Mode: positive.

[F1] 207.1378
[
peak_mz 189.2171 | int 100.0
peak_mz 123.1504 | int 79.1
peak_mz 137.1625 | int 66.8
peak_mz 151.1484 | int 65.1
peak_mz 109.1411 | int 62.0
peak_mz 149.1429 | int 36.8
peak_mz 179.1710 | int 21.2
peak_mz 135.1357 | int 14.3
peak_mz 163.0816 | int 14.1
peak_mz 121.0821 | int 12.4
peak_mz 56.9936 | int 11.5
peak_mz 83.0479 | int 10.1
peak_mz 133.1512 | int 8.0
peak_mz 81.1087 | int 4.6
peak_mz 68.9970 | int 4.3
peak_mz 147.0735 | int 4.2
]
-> Tentative composition C13H19O2+. A better scan would help confirm this. Much of the strong signal is not assigned to this ion. tR 10.9 min.

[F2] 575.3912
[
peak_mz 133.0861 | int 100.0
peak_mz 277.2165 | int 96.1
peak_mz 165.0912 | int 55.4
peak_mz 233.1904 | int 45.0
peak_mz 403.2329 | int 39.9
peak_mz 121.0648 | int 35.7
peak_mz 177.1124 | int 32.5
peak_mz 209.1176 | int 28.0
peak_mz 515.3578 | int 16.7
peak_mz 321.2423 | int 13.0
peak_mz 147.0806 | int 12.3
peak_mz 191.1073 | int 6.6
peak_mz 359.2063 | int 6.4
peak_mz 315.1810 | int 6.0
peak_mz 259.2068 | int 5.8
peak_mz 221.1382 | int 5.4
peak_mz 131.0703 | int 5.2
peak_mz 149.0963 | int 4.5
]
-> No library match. Ranked ion formulas (unconfirmed): C29H55N2O9+ (score 0.16, explains 95%). By mass alone: 165.0912 C10H13O2+, 133.0861 C6H13O3+, 121.0648 C8H9O+. Possible markers: 133.0861 (polyethylene glycol unit). tR 10.9 min.

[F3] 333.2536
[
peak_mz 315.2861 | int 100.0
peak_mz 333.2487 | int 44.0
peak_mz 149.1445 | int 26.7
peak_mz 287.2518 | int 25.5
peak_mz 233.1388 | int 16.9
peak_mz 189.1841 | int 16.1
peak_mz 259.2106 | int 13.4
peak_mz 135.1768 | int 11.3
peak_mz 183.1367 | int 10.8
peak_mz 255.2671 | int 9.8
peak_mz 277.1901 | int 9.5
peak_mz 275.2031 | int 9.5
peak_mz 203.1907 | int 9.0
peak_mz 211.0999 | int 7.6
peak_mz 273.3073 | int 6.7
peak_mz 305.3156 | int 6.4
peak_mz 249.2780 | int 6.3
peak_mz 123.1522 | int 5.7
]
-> Tentative composition C20H33N2O2+. A better scan would help confirm this. Much of the strong signal is not assigned to this ion. tR 11.0 min.

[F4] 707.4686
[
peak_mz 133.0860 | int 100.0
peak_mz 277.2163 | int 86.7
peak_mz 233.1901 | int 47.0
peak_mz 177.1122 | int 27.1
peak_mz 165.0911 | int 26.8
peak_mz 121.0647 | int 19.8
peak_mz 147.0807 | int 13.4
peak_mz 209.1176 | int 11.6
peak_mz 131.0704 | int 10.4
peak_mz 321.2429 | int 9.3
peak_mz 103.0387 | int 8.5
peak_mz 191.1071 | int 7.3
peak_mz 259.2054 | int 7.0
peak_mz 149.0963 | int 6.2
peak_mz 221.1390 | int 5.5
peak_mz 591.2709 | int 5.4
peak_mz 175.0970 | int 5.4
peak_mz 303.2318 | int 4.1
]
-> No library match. Ranked ion formulas (unconfirmed): C35H67N2O12+ (score 0.32, explains 97%). By mass alone: 165.0911 C10H13O2+, 133.0860 C6H13O3+, 121.0647 C8H9O+. Possible markers: 133.0860 (polyethylene glycol unit). tR 11.0 min.

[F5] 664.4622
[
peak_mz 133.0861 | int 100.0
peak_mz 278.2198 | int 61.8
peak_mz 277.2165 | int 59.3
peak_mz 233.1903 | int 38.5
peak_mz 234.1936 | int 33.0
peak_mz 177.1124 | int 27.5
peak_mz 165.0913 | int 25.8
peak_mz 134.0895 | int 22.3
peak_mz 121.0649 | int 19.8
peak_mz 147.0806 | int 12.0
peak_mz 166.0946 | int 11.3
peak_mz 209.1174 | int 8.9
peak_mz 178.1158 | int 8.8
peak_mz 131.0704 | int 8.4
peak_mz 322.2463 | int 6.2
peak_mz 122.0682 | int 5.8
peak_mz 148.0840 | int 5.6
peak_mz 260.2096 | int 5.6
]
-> Tentatively Oxtoxynol-10, CC(C)(C)CC(C)(C)c1ccc(OCCOCCOCCOCCOCCOCCOCCOCCOCCOCCO)cc1 or a related isomer (C34H62O11, [M+NH4]+). Confidence 0.51. tR 11.1 min.
Chance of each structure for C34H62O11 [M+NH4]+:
  Oxtoxynol-10, CC(C)(C)CC(C)(C)c1ccc(OCCOCCOCCOCCOCCOCCOCCOCCOCCOCCO)cc1 36%
  CCCCCCCCc1ccc(OCCOCCOCCOCCOCCOCCOCCOCCOCCOCCO)cc1 8%
  CCCCCC(C)(C)c1ccc(OCCOCCOCCOCCOCCOCCOCCOCCOCCOCCO)cc1 5%
  something else 51%

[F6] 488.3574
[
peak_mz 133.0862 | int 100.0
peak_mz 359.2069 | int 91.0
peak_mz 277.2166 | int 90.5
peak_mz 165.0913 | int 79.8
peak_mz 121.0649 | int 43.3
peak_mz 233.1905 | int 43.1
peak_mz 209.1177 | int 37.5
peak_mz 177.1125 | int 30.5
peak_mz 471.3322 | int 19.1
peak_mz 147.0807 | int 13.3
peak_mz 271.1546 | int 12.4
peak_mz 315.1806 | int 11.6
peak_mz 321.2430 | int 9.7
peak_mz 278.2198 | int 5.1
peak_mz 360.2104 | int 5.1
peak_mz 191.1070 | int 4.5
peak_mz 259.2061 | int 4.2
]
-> Likely CC(C)(C)CC(C)(C)c1ccc(OCCOCCOCCOCCOCCOCCO)cc1 (C26H46O7, [M+NH4]+). Likely class: Benzene and substituted derivatives. Confidence 0.73. tR 11.1 min.
Chance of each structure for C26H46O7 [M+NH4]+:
  CC(C)(C)CC(C)(C)c1ccc(OCCOCCOCCOCCOCCOCCO)cc1 73%
  something else 27%

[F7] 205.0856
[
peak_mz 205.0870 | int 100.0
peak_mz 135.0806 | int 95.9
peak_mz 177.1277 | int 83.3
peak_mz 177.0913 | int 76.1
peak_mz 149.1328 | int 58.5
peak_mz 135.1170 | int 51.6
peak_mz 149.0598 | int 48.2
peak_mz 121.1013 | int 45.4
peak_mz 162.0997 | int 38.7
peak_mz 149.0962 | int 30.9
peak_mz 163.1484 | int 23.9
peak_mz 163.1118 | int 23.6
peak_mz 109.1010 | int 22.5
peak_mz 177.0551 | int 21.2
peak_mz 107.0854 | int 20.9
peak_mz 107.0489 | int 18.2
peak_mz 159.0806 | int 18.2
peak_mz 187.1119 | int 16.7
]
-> Tentative composition C12H13O3+. Confidence 0.71. tR 11.2 min.

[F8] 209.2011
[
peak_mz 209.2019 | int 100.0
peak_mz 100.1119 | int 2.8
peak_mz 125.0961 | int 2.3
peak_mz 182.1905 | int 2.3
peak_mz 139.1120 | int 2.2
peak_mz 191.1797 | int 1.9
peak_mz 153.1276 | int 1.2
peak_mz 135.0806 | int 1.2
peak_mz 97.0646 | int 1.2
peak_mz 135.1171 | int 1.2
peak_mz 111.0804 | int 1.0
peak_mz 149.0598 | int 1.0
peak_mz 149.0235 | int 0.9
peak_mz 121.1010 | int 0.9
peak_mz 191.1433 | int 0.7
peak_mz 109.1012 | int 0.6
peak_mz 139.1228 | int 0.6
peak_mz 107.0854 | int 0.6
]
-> C13H25N2+; most likely C13H24N2 as [M+H]+. No structure assigned. tR 11.2 min.

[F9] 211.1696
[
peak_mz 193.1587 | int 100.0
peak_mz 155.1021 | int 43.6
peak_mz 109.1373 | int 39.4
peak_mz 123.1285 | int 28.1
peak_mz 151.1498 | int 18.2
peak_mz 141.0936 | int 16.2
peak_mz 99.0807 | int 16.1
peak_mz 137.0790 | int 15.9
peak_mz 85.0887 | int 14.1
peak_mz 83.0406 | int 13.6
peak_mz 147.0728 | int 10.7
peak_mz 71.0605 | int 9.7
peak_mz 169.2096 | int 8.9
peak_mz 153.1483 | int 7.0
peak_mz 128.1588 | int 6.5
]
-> The ion is C13H23O2+. A better scan would help confirm this. Much of the strong signal is not assigned to this ion. tR 11.3 min.

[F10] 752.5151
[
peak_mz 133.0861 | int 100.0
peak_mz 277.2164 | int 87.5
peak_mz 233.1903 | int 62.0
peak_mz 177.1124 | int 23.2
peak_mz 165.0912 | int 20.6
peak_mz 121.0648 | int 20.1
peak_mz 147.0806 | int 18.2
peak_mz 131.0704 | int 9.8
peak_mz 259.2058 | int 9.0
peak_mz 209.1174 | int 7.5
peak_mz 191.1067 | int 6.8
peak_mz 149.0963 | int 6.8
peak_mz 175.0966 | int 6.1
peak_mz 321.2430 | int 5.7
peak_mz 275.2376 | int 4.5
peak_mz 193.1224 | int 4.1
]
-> Tentatively CC(C)(C)CC(C)(C)c1ccc(OCCOCCOCCOCCOCCOCCOCCOCCOCCOCCOCCOCCO)cc1 or a related isomer (C38H70O13, [M+NH4]+). Confidence 0.51. tR 11.3 min.
Chance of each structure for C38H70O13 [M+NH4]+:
  CC(C)(C)CC(C)(C)c1ccc(OCCOCCOCCOCCOCCOCCOCCOCCOCCOCCOCCOCCO)cc1 25%
  CCCCCCCCc1ccc(OCCOCCOCCOCCOCCOCCOCCOCCOCCOCCOCCOCCO)cc1 17%
  something else 58%

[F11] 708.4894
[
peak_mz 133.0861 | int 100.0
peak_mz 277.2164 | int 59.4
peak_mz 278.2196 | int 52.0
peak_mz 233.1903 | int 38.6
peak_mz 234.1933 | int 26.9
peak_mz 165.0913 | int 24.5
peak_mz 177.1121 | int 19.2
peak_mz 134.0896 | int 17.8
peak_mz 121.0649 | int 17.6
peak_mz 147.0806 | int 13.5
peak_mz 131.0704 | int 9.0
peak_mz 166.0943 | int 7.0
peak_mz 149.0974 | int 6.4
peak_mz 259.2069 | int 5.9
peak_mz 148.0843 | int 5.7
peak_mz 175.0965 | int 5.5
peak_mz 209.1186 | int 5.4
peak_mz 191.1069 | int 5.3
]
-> Tentatively CCCCCCCCc1ccc(OCCOCCOCCOCCOCCOCCOCCOCCOCCOCCOCCO)cc1 or a related isomer (C36H66O12, [M+NH4]+). Confidence 0.51. tR 11.4 min.
Chance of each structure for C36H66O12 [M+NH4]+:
  CCCCCCCCc1ccc(OCCOCCOCCOCCOCCOCCOCCOCCOCCOCCOCCO)cc1 21%
  Octoxynol-11, CC(C)(C)CC(C)(C)c1ccc(OCCOCCOCCOCCOCCOCCOCCOCCOCCOCCOCCO)cc1 19%
  something else 60%

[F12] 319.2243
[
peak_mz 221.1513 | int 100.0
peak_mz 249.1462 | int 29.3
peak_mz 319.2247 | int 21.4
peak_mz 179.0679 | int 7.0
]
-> Tentative composition C18H32NaO3+. A better scan would help confirm this. Confidence 0.70. tR 11.4 min.

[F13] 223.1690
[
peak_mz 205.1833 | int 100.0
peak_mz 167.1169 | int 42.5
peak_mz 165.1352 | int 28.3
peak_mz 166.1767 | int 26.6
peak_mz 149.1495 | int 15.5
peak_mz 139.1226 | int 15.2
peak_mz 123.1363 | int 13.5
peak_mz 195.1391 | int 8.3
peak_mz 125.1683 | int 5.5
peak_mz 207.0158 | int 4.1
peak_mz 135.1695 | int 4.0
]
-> The ion is C14H23O2+. A better scan would help confirm this. Much of the strong signal is not assigned to this ion. tR 11.5 min.

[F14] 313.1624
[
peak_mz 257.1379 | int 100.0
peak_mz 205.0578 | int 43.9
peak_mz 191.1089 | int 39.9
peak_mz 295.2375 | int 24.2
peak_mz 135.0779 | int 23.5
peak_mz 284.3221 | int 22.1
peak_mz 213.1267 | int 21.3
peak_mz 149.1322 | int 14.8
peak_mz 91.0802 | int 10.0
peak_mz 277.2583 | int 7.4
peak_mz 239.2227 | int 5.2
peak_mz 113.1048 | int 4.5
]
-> Tentative composition C14H26NaO6+. A better scan would help confirm this. tR 11.5 min.

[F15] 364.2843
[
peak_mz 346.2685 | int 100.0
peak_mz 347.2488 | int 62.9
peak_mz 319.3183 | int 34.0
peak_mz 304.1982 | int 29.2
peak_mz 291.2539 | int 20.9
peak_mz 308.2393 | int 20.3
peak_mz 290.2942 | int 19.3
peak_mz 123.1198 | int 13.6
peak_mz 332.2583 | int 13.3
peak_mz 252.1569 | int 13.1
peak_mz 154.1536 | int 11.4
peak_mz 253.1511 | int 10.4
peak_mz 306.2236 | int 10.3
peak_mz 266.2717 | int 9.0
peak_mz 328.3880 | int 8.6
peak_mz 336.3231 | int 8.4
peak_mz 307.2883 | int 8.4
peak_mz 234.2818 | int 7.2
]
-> The ion is C22H38NO3+. tR 11.5 min.

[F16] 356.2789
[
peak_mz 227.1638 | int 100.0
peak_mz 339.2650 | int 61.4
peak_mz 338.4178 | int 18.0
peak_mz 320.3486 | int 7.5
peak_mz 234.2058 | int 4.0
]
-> C20H38NO4+; most likely C20H34O4 as [M+NH4]+. No structure assigned. A better scan would help confirm this. Confidence 0.77. tR 11.5 min.
Chance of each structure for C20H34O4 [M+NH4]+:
  CC(C)(C)CC(C)(C)c1ccc(OCCOCCOCCO)cc1 37%
  2-[2-(2-octoxyethoxy)ethoxy]ethoxybenzene, CCCCCCCCOCCOCCOCCOc1ccccc1 4%
  something else 59%

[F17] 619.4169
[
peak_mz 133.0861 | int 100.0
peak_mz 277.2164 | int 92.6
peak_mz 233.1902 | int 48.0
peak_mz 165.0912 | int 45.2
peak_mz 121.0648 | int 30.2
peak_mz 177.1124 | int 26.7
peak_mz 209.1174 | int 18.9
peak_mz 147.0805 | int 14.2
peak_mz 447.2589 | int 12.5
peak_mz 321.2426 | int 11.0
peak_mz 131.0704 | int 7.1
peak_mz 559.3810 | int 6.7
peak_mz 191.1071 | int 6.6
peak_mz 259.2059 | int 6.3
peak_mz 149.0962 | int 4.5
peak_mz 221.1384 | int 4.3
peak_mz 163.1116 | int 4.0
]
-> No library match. Ranked ion formulas (unconfirmed): C31H59N2O10+ (score 0.29, explains 97%); C34H60NaO8+ (score 0.13, explains 92%). By mass alone: 165.0912 C10H13O2+, 133.0861 C6H13O3+, 121.0648 C8H9O+. Possible markers: 133.0861 (polyethylene glycol unit). tR 11.5 min.

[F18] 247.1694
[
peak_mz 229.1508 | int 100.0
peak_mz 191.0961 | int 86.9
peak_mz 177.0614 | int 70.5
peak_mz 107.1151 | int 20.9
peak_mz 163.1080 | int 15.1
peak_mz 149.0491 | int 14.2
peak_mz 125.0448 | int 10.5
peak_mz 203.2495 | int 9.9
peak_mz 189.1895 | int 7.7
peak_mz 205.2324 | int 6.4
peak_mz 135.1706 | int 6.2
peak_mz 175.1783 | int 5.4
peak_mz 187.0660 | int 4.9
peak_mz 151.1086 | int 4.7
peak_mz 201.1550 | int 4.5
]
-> The ion is C16H23O2+. A better scan would help confirm this. Much of the strong signal is not assigned to this ion. tR 11.6 min.

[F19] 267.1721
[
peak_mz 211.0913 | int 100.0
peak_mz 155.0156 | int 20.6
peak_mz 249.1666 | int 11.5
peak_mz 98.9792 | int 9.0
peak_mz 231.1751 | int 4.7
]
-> The ion is C12H28O4P+. A better scan would help confirm this. Much of the strong signal is not assigned to this ion. tR 11.6 min.

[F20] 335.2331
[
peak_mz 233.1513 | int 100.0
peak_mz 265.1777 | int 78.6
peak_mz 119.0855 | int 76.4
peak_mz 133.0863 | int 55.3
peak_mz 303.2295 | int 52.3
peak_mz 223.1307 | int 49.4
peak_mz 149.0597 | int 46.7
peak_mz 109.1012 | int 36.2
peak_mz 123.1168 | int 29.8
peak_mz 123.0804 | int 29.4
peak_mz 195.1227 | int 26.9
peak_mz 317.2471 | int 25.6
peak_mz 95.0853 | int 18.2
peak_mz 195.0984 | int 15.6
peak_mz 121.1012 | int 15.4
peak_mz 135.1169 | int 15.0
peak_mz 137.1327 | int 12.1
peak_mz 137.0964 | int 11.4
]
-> Tentative composition C19H31N2O3+. A better scan would help confirm this. Confidence 0.69. tR 11.6 min.

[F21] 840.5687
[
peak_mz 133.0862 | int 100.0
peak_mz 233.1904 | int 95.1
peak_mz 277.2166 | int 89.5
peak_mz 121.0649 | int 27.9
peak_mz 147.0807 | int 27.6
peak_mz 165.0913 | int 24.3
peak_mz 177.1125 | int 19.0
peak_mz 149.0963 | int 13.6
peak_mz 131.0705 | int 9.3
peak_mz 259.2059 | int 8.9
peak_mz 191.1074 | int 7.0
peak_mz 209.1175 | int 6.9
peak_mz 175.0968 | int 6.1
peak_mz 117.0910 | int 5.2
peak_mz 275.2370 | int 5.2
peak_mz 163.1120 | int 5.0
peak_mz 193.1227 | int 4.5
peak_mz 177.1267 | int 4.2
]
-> C42H82NO15+; most likely C42H78O15 as [M+NH4]+. No structure assigned. Confidence 0.90. tR 11.6 min.
Chance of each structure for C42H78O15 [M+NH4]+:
  Triton X-100.14, CC(C)(C)CC(C)(C)c1ccc(OCCOCCOCCOCCOCCOCCOCCOCCOCCOCCOCCOCCOCCOCCO)cc1 45%
  CCCCCCCCc1ccc(OCCOCCOCCOCCOCCOCCOCCOCCOCCOCCOCCOCCOCCOCCO)cc1 15%
  something else 40%

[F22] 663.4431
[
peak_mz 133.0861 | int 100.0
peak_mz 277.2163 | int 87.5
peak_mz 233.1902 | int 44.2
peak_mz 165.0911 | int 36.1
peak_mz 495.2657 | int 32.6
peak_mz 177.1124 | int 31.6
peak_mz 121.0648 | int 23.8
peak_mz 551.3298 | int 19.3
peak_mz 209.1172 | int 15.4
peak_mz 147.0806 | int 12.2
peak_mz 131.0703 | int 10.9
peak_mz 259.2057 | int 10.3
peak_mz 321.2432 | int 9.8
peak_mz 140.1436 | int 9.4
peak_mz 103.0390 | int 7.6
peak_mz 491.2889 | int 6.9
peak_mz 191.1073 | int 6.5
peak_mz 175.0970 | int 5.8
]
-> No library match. No confident formula. By mass alone: 133.0861 C6H13O3+, 131.0703 C6H11O3+, 121.0648 C8H9O+. Possible markers: 133.0861 (polyethylene glycol unit). tR 11.7 min.

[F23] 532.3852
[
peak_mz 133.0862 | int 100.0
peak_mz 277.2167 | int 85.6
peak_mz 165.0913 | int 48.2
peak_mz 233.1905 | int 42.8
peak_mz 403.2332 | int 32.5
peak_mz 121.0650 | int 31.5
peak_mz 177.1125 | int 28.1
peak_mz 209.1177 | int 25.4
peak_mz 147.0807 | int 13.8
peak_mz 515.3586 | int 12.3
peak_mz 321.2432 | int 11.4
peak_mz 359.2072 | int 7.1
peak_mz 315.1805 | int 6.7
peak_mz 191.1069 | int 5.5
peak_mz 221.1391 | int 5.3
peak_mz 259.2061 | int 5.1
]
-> Likely CC(C)(C)CC(C)(C)c1ccc(OCCOCCOCCOCCOCCOCCOCCO)cc1 (C28H50O8, [M+NH4]+). Confidence 0.74. tR 11.7 min.
Chance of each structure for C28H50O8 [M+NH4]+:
  CC(C)(C)CC(C)(C)c1ccc(OCCOCCOCCOCCOCCOCCOCCO)cc1 74%
  something else 26%

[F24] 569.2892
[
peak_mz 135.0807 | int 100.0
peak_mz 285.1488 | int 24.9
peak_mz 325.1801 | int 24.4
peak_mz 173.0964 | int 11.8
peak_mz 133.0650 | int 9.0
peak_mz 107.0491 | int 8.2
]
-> Tentatively CC(C)(c1ccc(O)cc1)c1ccc(OCC(O)COc2ccc(C(C)(C)c3ccc(OCC4CO4)cc3)cc2)cc1 or a related isomer (C36H40O6, [M+H]+). Confidence 0.51. tR 11.7 min.
Chance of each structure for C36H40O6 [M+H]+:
  CC1(C)c2ccc(cc2)OCC(O)COc2ccc(cc2)C(C)(C)c2ccc(cc2)OCC(O)COc2ccc1cc2 30%
  CC(C)(c1ccc(O)cc1)c1ccc(OCC(O)COc2ccc(C(C)(C)c3ccc(OCC4CO4)cc3)cc2)cc1 25%
  something else 45%

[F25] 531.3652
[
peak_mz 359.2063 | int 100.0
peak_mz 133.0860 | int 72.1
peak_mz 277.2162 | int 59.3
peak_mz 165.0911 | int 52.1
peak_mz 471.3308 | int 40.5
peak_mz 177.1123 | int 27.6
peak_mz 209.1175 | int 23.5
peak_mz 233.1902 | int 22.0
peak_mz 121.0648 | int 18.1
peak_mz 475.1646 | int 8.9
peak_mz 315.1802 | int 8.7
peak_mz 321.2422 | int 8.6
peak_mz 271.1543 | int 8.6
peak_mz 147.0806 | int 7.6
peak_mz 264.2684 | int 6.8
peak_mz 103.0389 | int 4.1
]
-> Tentative composition C27H51N2O8+. Confidence 0.58. tR 11.7 min.
Chance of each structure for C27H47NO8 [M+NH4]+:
  CC(C)(C)CC(C)(C)c1ccc(OCCOCCOCCOCCOCCOCCOC(N)=O)cc1 (in silico) 20%
  something else 80%

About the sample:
Organism: Homo sapiens
Acquired on: LTQ Orbitrap Velos
Sample: time: 24 h; method: lipidomics, positive mode, HSS T3 column, LTQ Orbitrap Velos; treatment: mock infection; extract: MPLEx chloroform phase (lipids); material: primary human microvascular endothelial cells
Title: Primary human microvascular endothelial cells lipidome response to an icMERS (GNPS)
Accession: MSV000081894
